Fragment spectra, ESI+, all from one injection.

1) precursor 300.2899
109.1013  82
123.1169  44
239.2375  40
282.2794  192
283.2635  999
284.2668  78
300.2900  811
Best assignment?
Likely Palmitoylethanolamide, CCCCCCCCCCCCCCCC(=O)NCCO or a close isomer (C18H37NO2, [M+H]+). Class: Organonitrogen compounds. (p = 0.71). Eluted at 479 s.
Ranked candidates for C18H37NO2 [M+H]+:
  Palmitoylethanolamide, CCCCCCCCCCCCCCCC(=O)NCCO: 71%
  2-aminoethyl hexadecanoate, CCCCCCCCCCCCCCCC(=O)OCCN: 4%
  something else: 25%
Peak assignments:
  109.1013 C8H13+
  123.1169 C9H15+
  239.2375 C16H31O+ (C2H7NO lost)
  282.2794 C18H36NO+ (H2O lost)
  283.2635 C18H35O2+ (NH3 lost)
  300.2900 precursor

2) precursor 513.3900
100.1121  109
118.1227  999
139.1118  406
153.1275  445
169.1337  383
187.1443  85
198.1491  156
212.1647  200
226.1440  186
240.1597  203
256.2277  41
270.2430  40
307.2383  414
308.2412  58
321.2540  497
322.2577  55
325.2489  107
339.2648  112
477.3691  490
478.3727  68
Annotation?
C28H53N2O6+; most likely C28H52N2O6 as [M+H]+. No structure assigned. (p = 0.82). Eluted at 480 s.
Peak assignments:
  100.1121 C6H14N+
  118.1227 C6H16NO+
  139.1118 C9H15O+
  153.1275 C10H17O+
  169.1337 C9H17N2O+
  187.1443 C9H19N2O2+
  198.1491 C11H20NO2+
  212.1647 C12H22NO2+
  226.1440 C12H20NO3+
  240.1597 C13H22NO3+
  256.2277 C15H30NO2+
  270.2430 C16H32NO2+
  307.2383 C18H31N2O2+
  321.2540 C19H33N2O2+
  325.2489 C18H33N2O3+
  339.2648 C19H35N2O3+
  477.3691 C28H49N2O4+ (2 H2O lost)

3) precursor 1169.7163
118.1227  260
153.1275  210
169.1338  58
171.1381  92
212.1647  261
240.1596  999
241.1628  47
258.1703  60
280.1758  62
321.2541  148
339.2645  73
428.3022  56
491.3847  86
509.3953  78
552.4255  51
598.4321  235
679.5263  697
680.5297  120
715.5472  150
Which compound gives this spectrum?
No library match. Formula: undetermined. Low-mass fragments fit 171.1381 C10H19O2+, 169.1338 C9H17N2O+, 153.1275 C10H17O+, 118.1227 C6H16NO+. Eluted at 482 s.

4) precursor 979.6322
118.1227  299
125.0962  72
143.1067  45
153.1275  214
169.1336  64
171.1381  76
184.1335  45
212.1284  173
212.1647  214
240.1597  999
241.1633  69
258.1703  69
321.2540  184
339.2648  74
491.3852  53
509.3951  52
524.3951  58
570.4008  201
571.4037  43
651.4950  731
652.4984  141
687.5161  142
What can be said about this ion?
C49H91N2O17+; most likely C49H90N2O17 as [M+H]+. No structure assigned. (p = 0.85). Eluted at 482 s.
Peak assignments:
  118.1227 C6H16NO+
  125.0962 C8H13O+
  143.1067 C8H15O2+
  153.1275 C10H17O+
  169.1336 C9H17N2O+
  171.1381 C10H19O2+
  184.1335 C10H18NO2+
  212.1284 C11H18NO3+
  212.1647 C12H22NO2+
  240.1597 C13H22NO3+
  258.1703 C13H24NO4+
  321.2540 C19H33N2O2+
  339.2648 C19H35N2O3+
  491.3852 C29H51N2O4+
  509.3951 C29H53N2O5+
  570.4008 C31H56NO8+
  651.4950 C37H67N2O7+
  687.5161 C37H71N2O9+

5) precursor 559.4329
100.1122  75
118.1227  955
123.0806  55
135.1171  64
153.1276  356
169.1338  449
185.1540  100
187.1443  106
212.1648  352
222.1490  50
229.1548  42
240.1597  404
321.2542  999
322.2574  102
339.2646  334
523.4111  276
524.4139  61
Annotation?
Ion formula probably C30H59N2O7+. This ion alone may not settle the call. (p = 0.63). Eluted at 483 s.
Peak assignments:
  100.1122 C6H14N+
  118.1227 C6H16NO+
  123.0806 C8H11O+
  135.1171 C10H15+
  153.1276 C10H17O+
  169.1338 C9H17N2O+
  185.1540 C11H21O2+
  187.1443 C9H19N2O2+
  212.1648 C12H22NO2+
  222.1490 C13H20NO2+
  229.1548 C11H21N2O3+
  240.1597 C13H22NO3+
  339.2646 C19H35N2O3+
  523.4111 C30H55N2O5+ (2 H2O lost)

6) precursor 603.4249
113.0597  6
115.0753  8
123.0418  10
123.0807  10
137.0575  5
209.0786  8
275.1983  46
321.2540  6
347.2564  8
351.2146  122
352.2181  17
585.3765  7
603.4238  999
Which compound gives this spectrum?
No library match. Formula: undetermined. Low-mass fragments fit 123.0807 C8H11O+, 115.0753 C6H11O2+. Eluted at 483 s.

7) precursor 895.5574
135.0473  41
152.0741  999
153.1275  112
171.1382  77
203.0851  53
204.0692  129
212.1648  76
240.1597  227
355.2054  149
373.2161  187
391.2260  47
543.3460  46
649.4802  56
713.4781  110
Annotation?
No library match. Formula: undetermined. Low-mass fragments fit 171.1382 C10H19O2+, 153.1275 C10H17O+. Eluted at 483 s.

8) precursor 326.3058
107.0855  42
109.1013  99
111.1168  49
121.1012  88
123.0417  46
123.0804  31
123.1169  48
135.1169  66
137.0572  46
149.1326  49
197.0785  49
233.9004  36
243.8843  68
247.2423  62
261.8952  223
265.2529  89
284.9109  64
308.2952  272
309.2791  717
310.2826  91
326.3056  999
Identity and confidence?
A weak lead: NAE 18:1, C20H39NO2, [M+H]+. (p = 0.57). Eluted at 484 s.
Peak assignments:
  107.0855 C8H11+
  109.1013 C8H13+
  111.1168 C8H15+
  121.1012 C9H13+
  123.0804 C8H11O+
  123.1169 C9H15+
  135.1169 C10H15+
  149.1326 C11H17+
  247.2423 C18H31+ (C2H9NO2 lost)
  265.2529 C18H33O+ (C2H7NO lost)
  308.2952 C20H38NO+ (H2O lost)
  309.2791 C20H37O2+ (NH3 lost)
  326.3056 precursor

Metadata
Source: Variovorax sp. YR750
Mass spectrometer: Q Exactive
Method: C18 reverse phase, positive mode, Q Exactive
Strain: Variovorax sp. YR750
Medium: R2A
Material: culture supernatant
Extract: methanol-water (1:1)
Study: Populus trees 153 microbial isolates
